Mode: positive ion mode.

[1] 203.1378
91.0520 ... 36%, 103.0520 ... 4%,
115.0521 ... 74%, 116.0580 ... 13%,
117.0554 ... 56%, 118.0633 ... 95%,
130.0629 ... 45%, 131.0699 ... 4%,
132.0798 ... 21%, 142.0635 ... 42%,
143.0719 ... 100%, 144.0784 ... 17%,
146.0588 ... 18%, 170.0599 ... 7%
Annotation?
Tentative composition C9H19N2O3+. Observed at 36 s.

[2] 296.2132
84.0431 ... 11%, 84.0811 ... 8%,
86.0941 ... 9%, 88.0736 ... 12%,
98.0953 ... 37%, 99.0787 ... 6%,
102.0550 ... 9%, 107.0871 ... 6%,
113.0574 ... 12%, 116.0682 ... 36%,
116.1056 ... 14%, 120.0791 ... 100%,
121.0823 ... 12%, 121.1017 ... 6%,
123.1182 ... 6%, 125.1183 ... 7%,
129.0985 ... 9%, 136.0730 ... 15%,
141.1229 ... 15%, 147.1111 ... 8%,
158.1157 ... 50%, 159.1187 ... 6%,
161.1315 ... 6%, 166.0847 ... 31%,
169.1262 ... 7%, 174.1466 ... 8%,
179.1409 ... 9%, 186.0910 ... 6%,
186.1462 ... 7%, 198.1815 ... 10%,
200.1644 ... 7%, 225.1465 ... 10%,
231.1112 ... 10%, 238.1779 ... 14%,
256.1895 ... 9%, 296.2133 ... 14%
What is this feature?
Low-mass fragments fit 161.1315 C12H17+, 98.0953 C6H12N+, 88.0736 C4H10NO+, 84.0811 C5H10N+, 84.0431 C4H6NO+. No formula scored well. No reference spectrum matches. Observed at 38 s.

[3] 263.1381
77.0372 ... 6% = C6H5+ (C8H14N2O3 lost), 85.0102 ... 7%,
91.0532 ... 13% = C7H7+ (C7H12N2O3 lost), 103.0523 ... 28% = C8H7+ (C6H12N2O3 lost),
104.0628 ... 7%, 109.0375 ... 7% = C5H5N2O+ (C9H14O2 lost),
116.0684 ... 13% = C5H10NO2+ (C9H9NO lost), 117.0526 ... 21% = C5H9O3+ (C9H10N2 lost),
118.0686 ... 6%, 119.0715 ... 12% = C8H9N+•,
120.0780 ... 100%, 120.1291 ... 5%,
120.1625 ... 8%, 121.0818 ... 4%,
121.0981 ... 6%, 125.0535 ... 5%,
130.0644 ... 23% = C9H8N+ (C5H11NO3 lost), 142.0621 ... 8%,
143.0692 ... 4% = C7H11O3+ (C7H8N2 lost), 146.0574 ... 24%,
147.0605 ... 5%, 154.0616 ... 11% = C8H10O3+•,
157.0594 ... 5% = C6H9N2O3+ (C8H10 lost), 159.0967 ... 6%,
165.0261 ... 5%, 170.0585 ... 11% = C11H8NO+ (C3H11NO2 lost),
174.0525 ... 6% = C10H8NO2+ (C4H11NO lost), 190.9565 ... 5%,
197.0893 ... 5% = C9H13N2O3+ (C5H6 lost)
Best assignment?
Ion C14H19N2O3+, likely [M+H]+ of C14H18N2O3; structure open. Observed at 176 s.

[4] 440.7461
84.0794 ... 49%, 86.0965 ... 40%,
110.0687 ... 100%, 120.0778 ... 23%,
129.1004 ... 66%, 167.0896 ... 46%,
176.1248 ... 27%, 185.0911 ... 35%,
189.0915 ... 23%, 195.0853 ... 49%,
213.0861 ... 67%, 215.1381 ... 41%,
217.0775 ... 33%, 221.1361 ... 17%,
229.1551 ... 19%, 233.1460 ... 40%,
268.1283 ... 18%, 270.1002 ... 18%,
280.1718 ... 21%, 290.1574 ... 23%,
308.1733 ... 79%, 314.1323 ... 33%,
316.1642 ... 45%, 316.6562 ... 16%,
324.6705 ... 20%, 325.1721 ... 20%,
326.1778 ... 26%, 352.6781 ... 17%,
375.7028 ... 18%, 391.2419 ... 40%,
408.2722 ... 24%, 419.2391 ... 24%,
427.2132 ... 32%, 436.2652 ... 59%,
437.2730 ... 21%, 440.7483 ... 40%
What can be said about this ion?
Low-mass fragments fit 86.0965 C5H12N+, 84.0794 C5H10N+. Commonly read as 86.0965 (leucine or isoleucine immonium), 84.0794 (lysine or pipecolate immonium), though other structures fit. No formula scored well. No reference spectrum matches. Observed at 177 s.

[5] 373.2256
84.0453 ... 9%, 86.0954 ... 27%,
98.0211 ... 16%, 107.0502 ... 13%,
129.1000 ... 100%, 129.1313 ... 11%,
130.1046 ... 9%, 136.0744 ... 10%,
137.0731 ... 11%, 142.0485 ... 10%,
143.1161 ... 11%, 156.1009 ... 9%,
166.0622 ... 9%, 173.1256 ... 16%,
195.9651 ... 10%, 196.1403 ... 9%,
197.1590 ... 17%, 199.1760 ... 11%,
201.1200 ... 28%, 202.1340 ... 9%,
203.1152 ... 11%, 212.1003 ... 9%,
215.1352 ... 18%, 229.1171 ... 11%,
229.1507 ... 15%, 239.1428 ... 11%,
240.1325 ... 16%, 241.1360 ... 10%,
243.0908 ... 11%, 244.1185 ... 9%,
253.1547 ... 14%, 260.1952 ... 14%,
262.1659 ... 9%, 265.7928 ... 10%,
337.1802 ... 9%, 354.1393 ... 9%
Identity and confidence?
Low-mass fragments fit 142.0485 C6H8NO3+, 86.0954 C5H12N+. Commonly read as 86.0954 (leucine or isoleucine immonium), though other structures fit. No formula scored well. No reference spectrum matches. Observed at 178 s.

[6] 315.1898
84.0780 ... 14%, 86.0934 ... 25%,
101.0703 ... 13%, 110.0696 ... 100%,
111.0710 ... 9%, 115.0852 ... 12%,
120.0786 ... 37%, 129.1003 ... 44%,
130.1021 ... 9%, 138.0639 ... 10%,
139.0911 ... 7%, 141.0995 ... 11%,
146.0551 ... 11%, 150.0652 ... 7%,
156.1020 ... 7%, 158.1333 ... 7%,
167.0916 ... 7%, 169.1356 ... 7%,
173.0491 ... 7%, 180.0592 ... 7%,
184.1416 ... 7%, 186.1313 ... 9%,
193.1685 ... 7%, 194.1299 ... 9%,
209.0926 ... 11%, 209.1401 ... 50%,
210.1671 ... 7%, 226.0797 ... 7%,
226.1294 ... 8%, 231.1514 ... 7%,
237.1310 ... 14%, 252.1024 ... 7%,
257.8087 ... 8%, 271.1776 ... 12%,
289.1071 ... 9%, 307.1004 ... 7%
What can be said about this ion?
Tentative composition C15H27N2O5+. A better scan would help confirm this. Observed at 182 s.

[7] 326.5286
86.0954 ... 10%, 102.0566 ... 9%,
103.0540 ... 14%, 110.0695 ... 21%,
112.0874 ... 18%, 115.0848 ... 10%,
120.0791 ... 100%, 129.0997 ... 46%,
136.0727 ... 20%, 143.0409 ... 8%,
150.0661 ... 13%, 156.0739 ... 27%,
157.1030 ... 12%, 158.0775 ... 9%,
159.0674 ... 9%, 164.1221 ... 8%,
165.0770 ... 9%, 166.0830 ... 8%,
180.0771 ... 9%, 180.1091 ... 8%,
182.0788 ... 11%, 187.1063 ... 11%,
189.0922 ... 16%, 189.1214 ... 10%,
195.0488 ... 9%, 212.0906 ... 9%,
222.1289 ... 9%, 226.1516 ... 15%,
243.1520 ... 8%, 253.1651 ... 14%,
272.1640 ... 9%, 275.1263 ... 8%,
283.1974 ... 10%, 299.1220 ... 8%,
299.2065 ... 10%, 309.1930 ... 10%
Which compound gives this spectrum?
Low-mass fragments fit 115.0848 C5H11N2O+, 103.0540 C8H7+, 86.0954 C5H12N+. No formula scored well. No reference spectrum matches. Observed at 183 s.

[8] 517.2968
113.0684 ... 16%, 120.0805 ... 26% = C8H10N+,
129.1001 ... 49% = C6H13N2O+, 141.0641 ... 46% = C6H9N2O2+,
155.1138 ... 18%, 158.0909 ... 36% = C6H12N3O2+,
159.0735 ... 29%, 160.0784 ... 17%,
169.0572 ... 43%, 173.1266 ... 43% = C8H17N2O2+,
183.1192 ... 21%, 186.0869 ... 100%,
187.0724 ... 45%, 198.0861 ... 26% = C8H12N3O3+,
201.1258 ... 40% = C14H17O+, 211.1428 ... 19% = C11H19N2O2+,
213.0899 ... 21% = C14H13O2+, 216.1006 ... 18% = C13H14NO2+,
231.1697 ... 16% = C11H23N2O3+, 235.1161 ... 19%,
240.1304 ... 27%, 241.1281 ... 19% = C10H17N4O3+,
243.1071 ... 20%, 244.0910 ... 19% = C9H14N3O5+,
246.1532 ... 15% = C9H20N5O3+, 252.1015 ... 34% = C16H14NO2+,
258.1079 ... 27%, 269.1230 ... 72% = C11H17N4O4+,
270.1253 ... 19%, 286.1401 ... 18% = C14H22O6+•,
287.1321 ... 49% = C11H19N4O5+, 298.1365 ... 16% = C13H20N3O5+,
340.1984 ... 17% = C20H26N3O2+ (C2H15N3O6 lost), 342.1353 ... 18% = C13H20N5O6+ (C9H21NO2 lost),
358.2117 ... 16% = C20H28N3O3+ (C2H13N3O5 lost), 369.1843 ... 24% = C15H25N6O5+ (C7H16O3 lost)
Which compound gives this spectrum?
Ion C22H41N6O8+, likely [M+H]+ of C22H40N6O8; structure open. A better scan would help confirm this. Observed at 188 s.

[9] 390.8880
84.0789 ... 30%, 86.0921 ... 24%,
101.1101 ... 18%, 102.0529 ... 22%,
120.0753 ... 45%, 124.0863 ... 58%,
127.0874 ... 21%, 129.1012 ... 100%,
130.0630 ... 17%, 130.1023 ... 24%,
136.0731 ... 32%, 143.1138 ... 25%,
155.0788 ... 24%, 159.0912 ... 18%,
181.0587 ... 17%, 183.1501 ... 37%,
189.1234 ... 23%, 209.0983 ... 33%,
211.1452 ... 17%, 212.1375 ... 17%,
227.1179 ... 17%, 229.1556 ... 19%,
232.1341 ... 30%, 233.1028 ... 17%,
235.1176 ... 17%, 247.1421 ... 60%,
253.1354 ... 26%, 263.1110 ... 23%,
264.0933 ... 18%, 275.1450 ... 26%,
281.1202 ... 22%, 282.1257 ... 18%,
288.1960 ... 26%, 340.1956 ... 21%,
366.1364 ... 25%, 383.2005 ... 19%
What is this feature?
Low-mass fragments fit 102.0529 C4H8NO2+, 84.0789 C5H10N+. Commonly read as 84.0789 (lysine or pipecolate immonium), though other structures fit. No formula scored well. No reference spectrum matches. Observed at 191 s.

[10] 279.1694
84.0419 ... 18%, 91.0535 ... 11% = C7H7+ (C8H16N2O3 lost),
103.0541 ... 30% = C8H7+ (C7H16N2O3 lost), 107.0554 ... 6%,
108.0442 ... 12% = C6H6NO+ (C9H17NO2 lost), 109.0696 ... 6%,
111.0390 ... 8%, 120.0792 ... 100% = C8H10N+ (C7H13NO3 lost),
120.1096 ... 6%, 121.0840 ... 29%,
124.0806 ... 5%, 125.0678 ... 7%,
129.0989 ... 8%, 130.0632 ... 8% = C9H8N+ (C6H15NO3 lost),
144.0779 ... 7%, 169.9939 ... 5%,
193.0450 ... 11%, 197.0223 ... 5%,
197.1039 ... 7%, 198.0578 ... 8%,
213.1197 ... 6% = C10H17N2O3+ (C5H6 lost), 234.1142 ... 9%,
255.1065 ... 5%
Best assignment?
Ion C15H23N2O3+, likely [M+H]+ of C15H22N2O3; structure open. Class: Carboxylic acids and derivatives. Observed at 192 s.

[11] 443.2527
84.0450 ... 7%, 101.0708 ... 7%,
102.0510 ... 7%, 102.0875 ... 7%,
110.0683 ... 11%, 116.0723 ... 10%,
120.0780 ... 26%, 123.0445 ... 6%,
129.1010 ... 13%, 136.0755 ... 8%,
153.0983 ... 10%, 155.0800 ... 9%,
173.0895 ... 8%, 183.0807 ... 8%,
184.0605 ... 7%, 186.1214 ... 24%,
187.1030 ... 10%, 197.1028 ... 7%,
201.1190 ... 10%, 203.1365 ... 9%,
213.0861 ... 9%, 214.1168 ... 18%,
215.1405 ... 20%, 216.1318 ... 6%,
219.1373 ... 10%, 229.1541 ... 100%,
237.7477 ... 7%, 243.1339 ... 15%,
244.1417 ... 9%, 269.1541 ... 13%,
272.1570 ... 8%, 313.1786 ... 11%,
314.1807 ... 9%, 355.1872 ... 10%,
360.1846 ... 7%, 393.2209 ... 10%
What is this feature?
Low-mass fragments fit 136.0755 C8H10NO+, 101.0708 C4H9N2O+. No formula scored well. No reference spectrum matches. Observed at 193 s.

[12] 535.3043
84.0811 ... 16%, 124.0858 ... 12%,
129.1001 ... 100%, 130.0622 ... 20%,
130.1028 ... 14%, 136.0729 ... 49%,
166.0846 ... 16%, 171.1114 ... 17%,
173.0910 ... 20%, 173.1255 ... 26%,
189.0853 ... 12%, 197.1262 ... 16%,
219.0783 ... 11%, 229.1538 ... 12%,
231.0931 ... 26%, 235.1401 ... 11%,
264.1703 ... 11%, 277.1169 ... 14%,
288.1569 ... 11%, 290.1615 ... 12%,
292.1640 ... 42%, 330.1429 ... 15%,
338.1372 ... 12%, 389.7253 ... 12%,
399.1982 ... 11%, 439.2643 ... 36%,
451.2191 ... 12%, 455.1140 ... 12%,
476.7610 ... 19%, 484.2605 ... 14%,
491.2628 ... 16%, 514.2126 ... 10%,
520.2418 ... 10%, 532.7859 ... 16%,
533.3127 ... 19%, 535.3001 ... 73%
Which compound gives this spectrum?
Low-mass fragments fit 84.0811 C5H10N+. Commonly read as 84.0811 (lysine or pipecolate immonium), though other structures fit. No formula scored well. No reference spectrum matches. Observed at 195 s.

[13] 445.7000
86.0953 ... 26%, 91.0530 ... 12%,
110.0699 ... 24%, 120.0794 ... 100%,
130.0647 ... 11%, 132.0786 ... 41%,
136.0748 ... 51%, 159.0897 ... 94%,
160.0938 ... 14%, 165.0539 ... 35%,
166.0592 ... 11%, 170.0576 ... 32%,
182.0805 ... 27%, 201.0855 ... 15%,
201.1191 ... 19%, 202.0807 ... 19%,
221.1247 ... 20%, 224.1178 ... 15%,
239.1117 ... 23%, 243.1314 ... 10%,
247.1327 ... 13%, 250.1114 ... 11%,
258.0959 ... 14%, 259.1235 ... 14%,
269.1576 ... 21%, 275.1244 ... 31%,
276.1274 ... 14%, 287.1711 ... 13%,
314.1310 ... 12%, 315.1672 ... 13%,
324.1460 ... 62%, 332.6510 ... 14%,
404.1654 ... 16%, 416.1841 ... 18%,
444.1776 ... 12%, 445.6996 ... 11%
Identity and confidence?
Low-mass fragments fit 159.0897 C10H11N2+, 130.0647 C9H8N+, 120.0794 C8H10N+, 91.0530 C7H7+, 86.0953 C5H12N+. Commonly read as 159.0897 (tryptophan immonium), 120.0794 (phenylalanine immonium), though other structures fit. No formula scored well. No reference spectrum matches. Observed at 199 s.

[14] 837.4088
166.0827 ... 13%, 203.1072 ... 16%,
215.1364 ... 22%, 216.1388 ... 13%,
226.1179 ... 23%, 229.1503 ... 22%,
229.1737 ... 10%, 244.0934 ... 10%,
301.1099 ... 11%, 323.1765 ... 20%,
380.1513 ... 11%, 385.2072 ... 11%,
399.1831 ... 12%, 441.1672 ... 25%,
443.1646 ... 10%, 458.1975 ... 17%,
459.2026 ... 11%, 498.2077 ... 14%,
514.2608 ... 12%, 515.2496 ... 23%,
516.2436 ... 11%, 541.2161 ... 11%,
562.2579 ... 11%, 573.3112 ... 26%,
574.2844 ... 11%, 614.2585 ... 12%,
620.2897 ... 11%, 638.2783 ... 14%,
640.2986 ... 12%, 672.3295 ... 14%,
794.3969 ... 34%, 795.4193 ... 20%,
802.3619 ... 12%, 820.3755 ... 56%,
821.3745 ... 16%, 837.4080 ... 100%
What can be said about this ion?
Losses from the precursor: NH3 to 820.3755, HNCO to 794.3969. No formula scored well. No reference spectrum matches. Observed at 201 s.

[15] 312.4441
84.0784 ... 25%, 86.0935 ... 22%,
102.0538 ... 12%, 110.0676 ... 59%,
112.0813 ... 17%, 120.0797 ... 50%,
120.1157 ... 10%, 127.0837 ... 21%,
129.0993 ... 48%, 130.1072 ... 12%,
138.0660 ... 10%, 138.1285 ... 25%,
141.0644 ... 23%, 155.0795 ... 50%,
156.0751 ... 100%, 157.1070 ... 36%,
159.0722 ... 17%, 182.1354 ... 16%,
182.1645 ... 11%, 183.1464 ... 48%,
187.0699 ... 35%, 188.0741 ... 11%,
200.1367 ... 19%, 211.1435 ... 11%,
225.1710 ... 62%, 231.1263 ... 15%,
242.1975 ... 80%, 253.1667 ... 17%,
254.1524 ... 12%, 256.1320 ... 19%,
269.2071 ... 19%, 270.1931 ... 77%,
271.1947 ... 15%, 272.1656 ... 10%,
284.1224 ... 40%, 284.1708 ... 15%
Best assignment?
Low-mass fragments fit 102.0538 C4H8NO2+. No formula scored well. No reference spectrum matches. Observed at 207 s.

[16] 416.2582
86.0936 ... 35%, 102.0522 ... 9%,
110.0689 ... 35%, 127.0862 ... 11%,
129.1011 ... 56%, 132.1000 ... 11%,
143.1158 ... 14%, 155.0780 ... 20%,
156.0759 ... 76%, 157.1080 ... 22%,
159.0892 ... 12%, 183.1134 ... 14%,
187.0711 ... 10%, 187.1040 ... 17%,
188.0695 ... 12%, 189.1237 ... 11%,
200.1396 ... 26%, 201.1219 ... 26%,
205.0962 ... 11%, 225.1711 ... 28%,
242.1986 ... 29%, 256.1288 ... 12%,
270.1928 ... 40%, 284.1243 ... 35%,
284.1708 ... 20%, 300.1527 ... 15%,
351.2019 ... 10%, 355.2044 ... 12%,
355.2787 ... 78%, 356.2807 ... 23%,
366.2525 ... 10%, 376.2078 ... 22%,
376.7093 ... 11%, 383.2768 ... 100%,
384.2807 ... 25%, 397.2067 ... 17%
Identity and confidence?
Low-mass fragments fit 127.0862 C6H11N2O+. No formula scored well. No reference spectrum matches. Observed at 208 s.

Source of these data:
Organism: Homo sapiens
Acquired on: maXis
Study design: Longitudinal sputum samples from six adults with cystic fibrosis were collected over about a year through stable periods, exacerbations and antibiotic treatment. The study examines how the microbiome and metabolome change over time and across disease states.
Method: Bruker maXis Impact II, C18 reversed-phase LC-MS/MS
Clinical group: cystic fibrosis
Material: sputum
Extract: ethyl acetate and methanol
Data set: Longitudinal CF Sputum Samples
Keywords: Cystic Fibrosis
